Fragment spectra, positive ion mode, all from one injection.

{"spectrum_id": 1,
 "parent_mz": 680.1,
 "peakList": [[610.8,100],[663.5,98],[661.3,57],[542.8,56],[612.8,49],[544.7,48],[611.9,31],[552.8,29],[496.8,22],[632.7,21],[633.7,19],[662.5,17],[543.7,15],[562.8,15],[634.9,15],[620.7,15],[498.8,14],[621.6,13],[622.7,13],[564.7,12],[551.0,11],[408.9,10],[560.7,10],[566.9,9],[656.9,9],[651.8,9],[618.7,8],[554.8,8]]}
Likely inorganic or metal-containing ion. (p = 0.65). Retention time: 43.6 min.

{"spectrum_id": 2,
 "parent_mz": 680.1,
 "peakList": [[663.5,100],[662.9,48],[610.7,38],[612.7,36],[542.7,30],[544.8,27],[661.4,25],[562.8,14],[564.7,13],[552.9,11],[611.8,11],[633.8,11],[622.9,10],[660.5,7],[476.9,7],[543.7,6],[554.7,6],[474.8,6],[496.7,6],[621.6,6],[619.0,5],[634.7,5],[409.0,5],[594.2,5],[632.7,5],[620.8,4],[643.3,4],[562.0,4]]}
Likely inorganic or metal-containing ion. (p = 0.65). Retention time: 46.3 min.

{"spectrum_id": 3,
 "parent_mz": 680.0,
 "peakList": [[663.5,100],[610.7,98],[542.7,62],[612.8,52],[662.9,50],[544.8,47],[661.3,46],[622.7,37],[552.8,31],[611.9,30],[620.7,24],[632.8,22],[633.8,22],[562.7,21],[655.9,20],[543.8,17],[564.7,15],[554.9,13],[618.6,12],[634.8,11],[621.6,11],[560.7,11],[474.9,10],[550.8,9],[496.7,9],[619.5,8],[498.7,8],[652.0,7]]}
Likely inorganic or metal-containing ion. (p = 0.65). Retention time: 45.7 min.

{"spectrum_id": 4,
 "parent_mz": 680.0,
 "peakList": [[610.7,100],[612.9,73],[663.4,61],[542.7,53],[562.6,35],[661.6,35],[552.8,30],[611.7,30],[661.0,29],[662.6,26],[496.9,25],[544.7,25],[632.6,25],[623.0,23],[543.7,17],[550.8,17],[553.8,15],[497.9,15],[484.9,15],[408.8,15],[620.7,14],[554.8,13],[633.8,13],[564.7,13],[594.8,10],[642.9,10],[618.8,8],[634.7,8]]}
Likely inorganic or metal-containing ion. (p = 0.65). Retention time: 44.3 min.

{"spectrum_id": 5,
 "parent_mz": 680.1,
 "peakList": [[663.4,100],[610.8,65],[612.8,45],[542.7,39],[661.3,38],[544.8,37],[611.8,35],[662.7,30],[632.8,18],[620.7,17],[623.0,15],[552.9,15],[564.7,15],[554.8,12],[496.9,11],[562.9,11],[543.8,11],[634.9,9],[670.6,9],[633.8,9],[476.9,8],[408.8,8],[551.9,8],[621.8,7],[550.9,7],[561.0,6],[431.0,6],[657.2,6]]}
Likely inorganic or metal-containing ion. (p = 0.65). Retention time: 43.5 min.

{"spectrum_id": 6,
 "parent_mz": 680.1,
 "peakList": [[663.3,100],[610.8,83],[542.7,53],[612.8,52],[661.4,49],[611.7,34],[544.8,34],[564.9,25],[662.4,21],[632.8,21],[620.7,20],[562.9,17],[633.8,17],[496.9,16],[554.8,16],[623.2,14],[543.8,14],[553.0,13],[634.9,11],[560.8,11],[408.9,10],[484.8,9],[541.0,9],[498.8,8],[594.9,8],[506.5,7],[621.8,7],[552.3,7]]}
Likely inorganic or metal-containing ion. (p = 0.65). Retention time: 44.1 min.

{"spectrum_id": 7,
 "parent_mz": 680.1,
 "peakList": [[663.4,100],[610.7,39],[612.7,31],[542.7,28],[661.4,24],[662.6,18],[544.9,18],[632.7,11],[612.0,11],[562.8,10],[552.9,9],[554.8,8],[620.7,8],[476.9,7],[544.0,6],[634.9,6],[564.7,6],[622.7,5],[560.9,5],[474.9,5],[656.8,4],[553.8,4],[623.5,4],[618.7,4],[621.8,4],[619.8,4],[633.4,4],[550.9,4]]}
Likely inorganic or metal-containing ion. (p = 0.65). Retention time: 45.3 min.

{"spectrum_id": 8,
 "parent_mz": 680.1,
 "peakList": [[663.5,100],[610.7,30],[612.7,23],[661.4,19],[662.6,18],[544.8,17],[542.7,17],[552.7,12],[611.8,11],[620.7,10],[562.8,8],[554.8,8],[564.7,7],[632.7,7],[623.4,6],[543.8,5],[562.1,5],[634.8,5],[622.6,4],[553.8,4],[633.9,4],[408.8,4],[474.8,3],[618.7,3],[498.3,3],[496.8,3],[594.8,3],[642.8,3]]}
Likely inorganic or metal-containing ion. (p = 0.65). Retention time: 45.5 min.

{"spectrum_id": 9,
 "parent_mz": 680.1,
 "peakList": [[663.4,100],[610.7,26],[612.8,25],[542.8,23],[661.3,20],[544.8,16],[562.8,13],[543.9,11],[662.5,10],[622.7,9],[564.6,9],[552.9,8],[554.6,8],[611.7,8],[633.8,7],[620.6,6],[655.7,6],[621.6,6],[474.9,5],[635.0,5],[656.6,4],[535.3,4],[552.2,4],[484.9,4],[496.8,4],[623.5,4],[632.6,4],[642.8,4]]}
Likely inorganic or metal-containing ion. (p = 0.65). Retention time: 46.5 min.

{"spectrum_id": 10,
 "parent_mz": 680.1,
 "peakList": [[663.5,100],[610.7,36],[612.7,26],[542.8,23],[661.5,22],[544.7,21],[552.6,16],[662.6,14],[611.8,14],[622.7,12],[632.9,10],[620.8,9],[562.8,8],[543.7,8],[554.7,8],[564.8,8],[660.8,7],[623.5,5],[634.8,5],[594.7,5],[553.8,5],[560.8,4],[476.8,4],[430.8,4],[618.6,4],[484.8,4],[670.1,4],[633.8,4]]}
Likely inorganic or metal-containing ion. (p = 0.65). Retention time: 45.9 min.

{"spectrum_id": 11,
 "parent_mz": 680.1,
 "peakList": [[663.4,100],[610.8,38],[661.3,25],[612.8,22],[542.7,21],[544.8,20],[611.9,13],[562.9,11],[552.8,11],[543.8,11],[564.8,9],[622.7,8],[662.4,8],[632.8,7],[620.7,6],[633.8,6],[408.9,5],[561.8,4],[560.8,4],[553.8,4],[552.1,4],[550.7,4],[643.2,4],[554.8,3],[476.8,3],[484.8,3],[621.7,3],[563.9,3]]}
Likely inorganic or metal-containing ion. (p = 0.65). Retention time: 45.3 min.

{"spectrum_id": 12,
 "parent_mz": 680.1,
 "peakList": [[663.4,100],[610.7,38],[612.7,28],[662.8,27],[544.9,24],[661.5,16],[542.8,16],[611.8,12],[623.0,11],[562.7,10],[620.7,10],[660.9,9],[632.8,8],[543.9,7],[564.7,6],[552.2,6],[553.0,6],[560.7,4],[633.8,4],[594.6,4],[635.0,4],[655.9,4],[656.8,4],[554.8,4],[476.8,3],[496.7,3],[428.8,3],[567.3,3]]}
Likely inorganic or metal-containing ion. (p = 0.65). Retention time: 45.2 min.

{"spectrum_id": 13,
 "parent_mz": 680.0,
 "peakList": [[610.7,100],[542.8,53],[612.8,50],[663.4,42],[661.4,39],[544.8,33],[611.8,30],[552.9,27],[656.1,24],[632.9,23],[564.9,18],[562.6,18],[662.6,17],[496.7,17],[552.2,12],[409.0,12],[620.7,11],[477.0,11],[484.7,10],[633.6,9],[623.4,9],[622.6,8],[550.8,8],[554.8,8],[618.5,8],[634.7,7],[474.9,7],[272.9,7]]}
Likely inorganic or metal-containing ion. (p = 0.65). Retention time: 43.2 min.

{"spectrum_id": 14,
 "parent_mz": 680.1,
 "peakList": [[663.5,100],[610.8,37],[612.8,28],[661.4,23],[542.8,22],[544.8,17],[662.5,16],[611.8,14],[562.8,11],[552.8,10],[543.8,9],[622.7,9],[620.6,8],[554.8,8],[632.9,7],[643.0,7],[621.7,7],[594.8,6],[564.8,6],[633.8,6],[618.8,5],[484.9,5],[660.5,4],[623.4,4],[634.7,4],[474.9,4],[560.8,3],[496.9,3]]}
Likely inorganic or metal-containing ion. (p = 0.65). Retention time: 46.0 min.

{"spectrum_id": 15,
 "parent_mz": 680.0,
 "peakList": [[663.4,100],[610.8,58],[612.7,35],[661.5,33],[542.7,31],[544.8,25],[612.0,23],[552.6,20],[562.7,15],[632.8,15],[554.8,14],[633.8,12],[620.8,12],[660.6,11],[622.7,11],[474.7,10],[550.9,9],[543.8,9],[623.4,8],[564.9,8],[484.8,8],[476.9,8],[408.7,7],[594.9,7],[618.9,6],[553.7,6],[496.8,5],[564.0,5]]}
Likely inorganic or metal-containing ion. (p = 0.65). Retention time: 44.8 min.

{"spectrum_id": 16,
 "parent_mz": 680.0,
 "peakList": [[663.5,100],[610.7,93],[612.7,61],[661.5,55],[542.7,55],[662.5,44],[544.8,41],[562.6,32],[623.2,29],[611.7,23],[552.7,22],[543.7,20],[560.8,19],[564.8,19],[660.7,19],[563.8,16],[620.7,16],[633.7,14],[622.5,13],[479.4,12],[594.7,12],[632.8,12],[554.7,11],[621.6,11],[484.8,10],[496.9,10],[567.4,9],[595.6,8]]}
Likely inorganic or metal-containing ion. (p = 0.65). Retention time: 46.1 min.

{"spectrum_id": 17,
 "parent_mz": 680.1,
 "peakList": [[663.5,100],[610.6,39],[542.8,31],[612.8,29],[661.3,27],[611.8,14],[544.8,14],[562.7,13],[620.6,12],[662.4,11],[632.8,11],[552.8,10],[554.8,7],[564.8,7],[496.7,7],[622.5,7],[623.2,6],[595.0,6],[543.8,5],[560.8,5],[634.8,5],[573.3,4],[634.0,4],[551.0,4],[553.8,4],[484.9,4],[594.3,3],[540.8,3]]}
Likely inorganic or metal-containing ion. (p = 0.65). Retention time: 46.7 min.

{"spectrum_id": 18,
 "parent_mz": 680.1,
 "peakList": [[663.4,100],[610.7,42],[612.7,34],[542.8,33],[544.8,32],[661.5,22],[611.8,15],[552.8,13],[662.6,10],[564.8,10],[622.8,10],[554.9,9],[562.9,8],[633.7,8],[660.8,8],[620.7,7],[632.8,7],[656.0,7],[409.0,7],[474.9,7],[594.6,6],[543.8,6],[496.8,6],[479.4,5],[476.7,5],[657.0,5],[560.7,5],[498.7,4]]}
Likely inorganic or metal-containing ion. (p = 0.65). Retention time: 44.7 min.

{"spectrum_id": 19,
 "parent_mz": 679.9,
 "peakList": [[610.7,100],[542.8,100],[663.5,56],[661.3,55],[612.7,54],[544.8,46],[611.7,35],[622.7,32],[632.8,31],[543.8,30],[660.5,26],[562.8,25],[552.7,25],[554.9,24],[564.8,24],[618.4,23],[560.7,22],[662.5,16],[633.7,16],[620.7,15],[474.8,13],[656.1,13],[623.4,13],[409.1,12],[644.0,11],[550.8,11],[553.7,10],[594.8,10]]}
Likely inorganic or metal-containing ion. (p = 0.65). Retention time: 45.4 min.

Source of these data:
Organism: Pelagomonas sp.
MS platform: LTQ XL
Preparation in this study: Total lipid extracts of phytoplankton cultures analysed by LC-MS on an LTQ XL in positive ion mode.
Sample: strain: CCMP1756; extract: total lipid extract; method: LTQ XL, positive mode; medium: iron-free medium
Project: Eukaryotic marine phytoplankton cultures total lipid extracts positive mode
Keywords: intact polar lipids, eukaryotic marine phytoplankton, phytoplankton cultures, lipids
